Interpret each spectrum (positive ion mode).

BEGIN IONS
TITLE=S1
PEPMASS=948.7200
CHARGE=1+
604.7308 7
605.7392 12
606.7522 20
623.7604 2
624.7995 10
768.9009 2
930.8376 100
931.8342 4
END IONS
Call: Tentative composition C52H100NO13+. What was isolated is the M+2 isotope of that ion. Observed at 61.0 min.

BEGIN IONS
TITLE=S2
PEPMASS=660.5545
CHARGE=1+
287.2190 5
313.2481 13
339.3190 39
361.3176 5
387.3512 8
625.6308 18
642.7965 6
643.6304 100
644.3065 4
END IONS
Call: The ion is C41H74NO5+. A better scan would help confirm this. Much of the strong signal is not assigned to this ion. Observed at 60.4 min.

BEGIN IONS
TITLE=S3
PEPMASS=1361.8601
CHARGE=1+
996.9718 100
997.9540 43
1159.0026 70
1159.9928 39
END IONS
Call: Tentatively CCCCCCCCCCCCCC=CC(O)C(COC1OC(CO)C(OC2OC(CO)C(OC3OC(CO)C(O)C(O)C3NC(C)=O)C(OC3OC(CO)C(O)C(O)C3O)C2O)C(O)C1O)NC(=O)CCCCCCCCCCCCCCCCCCCCCCC or a related isomer (C68H126N2O23, [M+Na]+). A better scan would help confirm this. Confidence 0.51. Observed at 61.5 min.

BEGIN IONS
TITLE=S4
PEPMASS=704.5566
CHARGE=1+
184.0532 3
313.3086 18 C20H41O2+
364.3138 4
392.3423 100
393.1801 3
563.6439 2
686.6819 15
END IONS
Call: The ion is C39H79NO7P+. Class: Glycerophospholipids. A better scan would help confirm this. Confidence 0.97. Observed at 61.3 min.

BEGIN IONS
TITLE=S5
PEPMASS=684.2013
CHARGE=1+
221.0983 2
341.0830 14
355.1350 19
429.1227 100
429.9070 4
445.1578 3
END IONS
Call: Reads as siloxane background ion. A better scan would help confirm this. Confidence 0.93. Observed at 61.5 min.

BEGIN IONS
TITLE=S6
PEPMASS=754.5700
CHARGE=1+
362.3685 3
363.3366 31
364.3196 17 C23H42NO2+
390.3914 3
391.4656 8
392.3523 100 C25H46NO2+
393.3147 14
394.3397 6
613.6758 40
695.6045 3
736.7076 23
END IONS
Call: The ion is C43H81NO7P+. Class: Glycerophospholipids. A better scan would help confirm this. Confidence 0.98. Observed at 60.6 min.

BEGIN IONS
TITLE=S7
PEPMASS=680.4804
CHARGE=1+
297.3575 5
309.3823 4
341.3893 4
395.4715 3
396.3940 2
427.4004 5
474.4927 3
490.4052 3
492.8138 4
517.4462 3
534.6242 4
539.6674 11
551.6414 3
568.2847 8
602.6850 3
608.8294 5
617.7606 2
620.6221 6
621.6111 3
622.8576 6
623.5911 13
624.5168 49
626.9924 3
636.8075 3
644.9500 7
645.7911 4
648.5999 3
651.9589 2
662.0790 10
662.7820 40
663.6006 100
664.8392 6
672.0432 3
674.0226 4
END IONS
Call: Tentative composition C42H67NO4P+. Another ion of the same compound would help confirm this. Much of the strong signal is not assigned to this ion. Observed at 59.6 min.

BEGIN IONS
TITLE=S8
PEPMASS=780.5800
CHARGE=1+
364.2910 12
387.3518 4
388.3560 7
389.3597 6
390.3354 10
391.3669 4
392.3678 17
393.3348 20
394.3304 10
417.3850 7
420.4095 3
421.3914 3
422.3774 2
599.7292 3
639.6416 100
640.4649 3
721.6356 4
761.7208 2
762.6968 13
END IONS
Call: Tentative composition C45H81NO7P+. What was isolated is the M+2 isotope of that ion. Observed at 60.8 min.

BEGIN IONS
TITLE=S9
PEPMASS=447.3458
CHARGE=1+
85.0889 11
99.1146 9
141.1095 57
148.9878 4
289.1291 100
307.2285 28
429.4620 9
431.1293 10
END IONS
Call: Tentative composition C28H47O4+. Much of the strong signal is not assigned to this ion. Observed at 59.5 min.

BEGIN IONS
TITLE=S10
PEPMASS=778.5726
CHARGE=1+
387.3546 42
392.3515 100 C25H46NO2+
393.1710 3
418.3831 2
637.6751 7
760.7010 16
END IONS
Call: The ion is C45H81NO7P+. Class: Glycerophospholipids. A better scan would help confirm this. Confidence 0.98. Observed at 59.8 min.

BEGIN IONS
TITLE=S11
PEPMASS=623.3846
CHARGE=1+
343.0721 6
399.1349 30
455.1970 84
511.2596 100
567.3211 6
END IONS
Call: Ranked ion formulas (unconfirmed): C38H56O5P+, score 0.11. Observed at 59.4 min.

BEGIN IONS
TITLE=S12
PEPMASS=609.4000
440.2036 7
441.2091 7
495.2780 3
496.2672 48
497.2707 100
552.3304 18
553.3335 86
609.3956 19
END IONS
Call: Ranked ion formulas (unconfirmed): C34H57O9+, score 0.23. Observed at 59.7 min.

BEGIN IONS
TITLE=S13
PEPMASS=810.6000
146.9816 33 C2H5NaO4P+
184.0731 100
605.5494 16
627.5320 43
751.5234 31 C41H77NaO8P+
810.5977 24 C44H86NNaO8P+ precursor
END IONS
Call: Tentative composition C44H86NNaO8P+. A better scan would help confirm this. Confidence 0.86. Observed at 60.9 min.

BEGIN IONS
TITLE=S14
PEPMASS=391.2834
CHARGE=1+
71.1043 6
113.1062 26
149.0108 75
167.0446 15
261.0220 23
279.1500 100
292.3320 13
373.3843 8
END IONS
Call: Tentative composition C24H39O4+. A better scan would help confirm this. Much of the strong signal is not assigned to this ion. Observed at 59.5 min.

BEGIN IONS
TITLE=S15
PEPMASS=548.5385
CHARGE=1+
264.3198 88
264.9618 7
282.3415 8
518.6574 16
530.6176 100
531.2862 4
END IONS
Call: The ion is C36H70NO2+. A better scan would help confirm this. Much of the strong signal is not assigned to this ion. Observed at 59.8 min.

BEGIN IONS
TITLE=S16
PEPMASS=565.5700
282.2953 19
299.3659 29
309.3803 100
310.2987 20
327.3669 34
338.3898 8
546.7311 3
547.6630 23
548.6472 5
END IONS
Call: The ion is C36H73N2O2+. A better scan would help confirm this. Much of the strong signal is not assigned to this ion. Observed at 61.1 min.

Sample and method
Organism: Homo sapiens
Acquired on: LTQ Orbitrap Velos
Preparation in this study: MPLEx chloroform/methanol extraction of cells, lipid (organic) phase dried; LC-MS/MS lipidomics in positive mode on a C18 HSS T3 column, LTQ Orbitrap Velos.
Treatment: icMERS-CoV infection
Material: primary lung fibroblasts
Time: 36 h
Method: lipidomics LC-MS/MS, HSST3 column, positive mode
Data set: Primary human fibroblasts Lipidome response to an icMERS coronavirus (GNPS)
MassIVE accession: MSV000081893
